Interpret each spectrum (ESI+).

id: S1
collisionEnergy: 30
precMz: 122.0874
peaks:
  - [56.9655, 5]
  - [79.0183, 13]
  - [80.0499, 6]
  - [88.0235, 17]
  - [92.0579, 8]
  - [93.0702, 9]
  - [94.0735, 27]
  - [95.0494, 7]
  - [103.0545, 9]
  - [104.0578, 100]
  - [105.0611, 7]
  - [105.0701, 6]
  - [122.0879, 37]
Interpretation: Formula: undetermined. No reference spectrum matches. Elutes at 346 s.

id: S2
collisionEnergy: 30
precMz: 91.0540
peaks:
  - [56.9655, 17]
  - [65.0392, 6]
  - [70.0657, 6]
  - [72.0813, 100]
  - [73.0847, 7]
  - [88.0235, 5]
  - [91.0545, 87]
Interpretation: Composition C7H7+; not identified further. Possibly formed in the source. Elutes at 347 s.

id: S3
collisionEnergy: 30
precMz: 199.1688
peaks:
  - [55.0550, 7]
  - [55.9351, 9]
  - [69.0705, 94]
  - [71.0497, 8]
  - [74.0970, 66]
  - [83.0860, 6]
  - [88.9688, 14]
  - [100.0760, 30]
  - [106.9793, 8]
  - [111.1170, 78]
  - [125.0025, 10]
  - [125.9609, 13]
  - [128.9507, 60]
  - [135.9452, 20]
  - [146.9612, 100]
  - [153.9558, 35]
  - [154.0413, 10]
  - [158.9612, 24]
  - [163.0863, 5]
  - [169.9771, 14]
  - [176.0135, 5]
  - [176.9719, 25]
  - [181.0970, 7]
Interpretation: Composition C12H23O2+; not identified further. Some main peaks are unassigned, so the spectrum may be mixed. Elutes at 347 s.

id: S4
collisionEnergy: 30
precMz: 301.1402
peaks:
  - [51.9746, 7]
  - [60.0816, 9, "C3H10N+"]
  - [70.0620, 11]
  - [70.0657, 55, "C4H8N+"]
  - [72.0814, 11, "C4H10N+"]
  - [84.0812, 17, "C5H10N+"]
  - [86.0968, 10, "C5H12N+"]
  - [92.0564, 8]
  - [116.0706, 14, "C5H10NO2+"]
  - [120.0808, 44, "C8H10N+"]
  - [126.9037, 8]
  - [137.0454, 86, "C5H5N4O+"]
  - [157.0968, 19, "C7H13N2O2+"]
  - [166.0867, 15, "C9H12NO2+"]
  - [185.0925, 10]
  - [192.9845, 8]
  - [215.1388, 20]
  - [241.1172, 8]
  - [243.0814, 12]
  - [301.1425, 100, "precursor"]
Interpretation: Best ion formula, uncertain: C14H17N6O2+. Estimated probability 0.61. Elutes at 347 s.

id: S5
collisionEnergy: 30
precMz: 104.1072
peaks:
  - [53.0393, 14, "C4H5+"]
  - [58.0658, 66, "C3H8N+"]
  - [60.0815, 13, "C3H10N+"]
  - [86.0604, 4]
  - [87.0445, 9]
  - [95.0494, 30]
  - [96.0528, 5]
  - [102.0466, 4]
  - [104.1072, 100, "precursor"]
Interpretation: [M]+ of C5H14NO; best candidate, uncertain: Choline, C[N+](C)(C)CCO. Estimated probability 0.55. The spectrum may be mixed. Elutes at 348 s.
Chance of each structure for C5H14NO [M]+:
  55% Choline, C[N+](C)(C)CCO
  45% not listed

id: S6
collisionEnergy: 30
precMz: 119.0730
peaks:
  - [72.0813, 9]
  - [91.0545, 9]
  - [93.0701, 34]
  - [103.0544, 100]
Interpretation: Low-mass fragments fit 103.0544 C8H7+, 91.0545 C7H7+. Formula: undetermined. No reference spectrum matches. The spectrum may be mixed. Elutes at 348 s.

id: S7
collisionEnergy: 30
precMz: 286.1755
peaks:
  - [60.0815, 21, "C3H10N+"]
  - [112.0507, 16, "C4H6N3O+"]
  - [150.0785, 5]
  - [152.0704, 6, "C8H10NO2+"]
  - [154.0611, 33, "C6H8N3O2+"]
  - [154.0737, 21, "C7H10N2O2+•"]
  - [167.0812, 9, "C8H11N2O2+"]
  - [168.0892, 10, "C8H12N2O2+•"]
  - [183.0287, 10]
  - [209.0918, 13, "C10H13N2O3+"]
  - [227.1023, 100, "C10H15N2O4+"]
  - [228.1056, 6]
  - [286.1758, 32, "precursor"]
Interpretation: Best ion formula, uncertain: C13H24N3O4+. This spectrum alone may not be enough to confirm it. Estimated probability 0.82. Elutes at 348 s.
Chance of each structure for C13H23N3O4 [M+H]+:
  37% Ala-Val-Pro, CC(N)C(=O)NC(C(=O)N1CCCC1C(=O)O)C(C)C
  3% Val-Ala-Pro, CC(NC(=O)C(N)C(C)C)C(=O)N1CCCC1C(=O)O
  3% CC(C)CC(N)C(=O)NCC(=O)N1CCCC1C(=O)O
  57% not listed

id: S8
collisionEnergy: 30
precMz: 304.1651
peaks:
  - [60.0815, 100, "C3H10N+"]
  - [100.0396, 14, "C4H6NO2+"]
  - [127.0390, 35, "C6H7O3+"]
  - [128.0424, 12]
  - [146.0599, 27, "C9H8NO+"]
  - [172.0754, 20, "C11H10NO+"]
  - [199.0865, 26, "C12H11N2O+"]
  - [201.1027, 5, "C12H13N2O+"]
  - [245.0918, 45, "C13H13N2O3+"]
  - [246.0944, 4]
  - [304.1653, 43, "precursor"]
Interpretation: Best ion formula, uncertain: C16H22N3O3+. Estimated probability 0.63. Elutes at 348 s.

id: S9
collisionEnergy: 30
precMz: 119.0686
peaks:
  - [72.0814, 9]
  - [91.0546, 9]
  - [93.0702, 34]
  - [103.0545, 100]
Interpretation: Formula: undetermined. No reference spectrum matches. The spectrum may be mixed. Elutes at 348 s.

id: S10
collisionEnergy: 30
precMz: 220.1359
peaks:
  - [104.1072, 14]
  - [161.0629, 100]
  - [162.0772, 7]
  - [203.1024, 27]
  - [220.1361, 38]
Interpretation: Mass differences fit C3H9N to 161.0629. Low-mass fragments fit 104.1072 C5H14NO+. Formula: undetermined. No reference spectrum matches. Elutes at 349 s.

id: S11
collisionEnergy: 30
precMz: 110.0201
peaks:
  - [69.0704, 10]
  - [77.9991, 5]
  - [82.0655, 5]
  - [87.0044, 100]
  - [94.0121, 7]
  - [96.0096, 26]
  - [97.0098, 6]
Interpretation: Formula: undetermined. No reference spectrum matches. Elutes at 349 s.

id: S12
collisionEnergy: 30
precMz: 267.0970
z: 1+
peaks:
  - [120.0445, 100, "C7H6NO+ (piece *C(=O)c1ccc(N)cc1)"]
  - [121.0479, 4]
  - [136.0617, 6]
  - [153.0405, 6]
Interpretation: Likely Aminobenzoyl-glutamate, Nc1ccc(C(=O)NC(CCC(=O)O)C(=O)O)cc1 (C12H14N2O5, [M+H]+). Estimated probability 0.80. Elutes at 349 s.
Chance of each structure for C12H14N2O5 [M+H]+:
  80% Aminobenzoyl-glutamate, Nc1ccc(C(=O)NC(CCC(=O)O)C(=O)O)cc1
  20% not listed

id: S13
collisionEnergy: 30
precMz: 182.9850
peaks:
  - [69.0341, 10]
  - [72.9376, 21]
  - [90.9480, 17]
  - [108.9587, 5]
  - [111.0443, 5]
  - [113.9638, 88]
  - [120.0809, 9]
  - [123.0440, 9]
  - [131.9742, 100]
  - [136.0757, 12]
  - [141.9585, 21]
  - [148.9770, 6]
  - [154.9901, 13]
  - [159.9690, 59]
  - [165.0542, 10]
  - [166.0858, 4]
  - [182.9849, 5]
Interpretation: Reads as inorganic or metal-containing ion. Estimated probability 0.80. Elutes at 350 s.

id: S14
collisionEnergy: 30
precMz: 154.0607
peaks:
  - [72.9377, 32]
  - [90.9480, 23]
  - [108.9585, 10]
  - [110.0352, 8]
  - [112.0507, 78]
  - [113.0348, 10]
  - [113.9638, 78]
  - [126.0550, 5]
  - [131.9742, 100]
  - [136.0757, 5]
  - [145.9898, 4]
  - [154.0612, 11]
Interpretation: Best ion formula, uncertain: C6H8N3O2+. Another ion of the same compound would help confirm this. Some main peaks are unassigned, so the spectrum may be mixed. Elutes at 350 s.

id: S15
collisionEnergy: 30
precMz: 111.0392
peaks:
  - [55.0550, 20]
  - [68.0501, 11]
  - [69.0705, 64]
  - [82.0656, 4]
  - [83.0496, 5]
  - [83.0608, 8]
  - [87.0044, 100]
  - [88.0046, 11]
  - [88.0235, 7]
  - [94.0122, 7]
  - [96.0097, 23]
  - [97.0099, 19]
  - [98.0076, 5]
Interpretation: Formula: undetermined. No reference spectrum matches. The spectrum may be mixed. Elutes at 350 s.

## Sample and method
Species: Mus musculus
Acquired on: Thermo Q Exactive Orbitrap
Strain: C57BL/6
Time: day 21 after surgery
Material: kidney
Method: positive mode
Treatment: unilateral ischemia-reperfusion (UIR)
Sample metadata: surgery: UIR
Study: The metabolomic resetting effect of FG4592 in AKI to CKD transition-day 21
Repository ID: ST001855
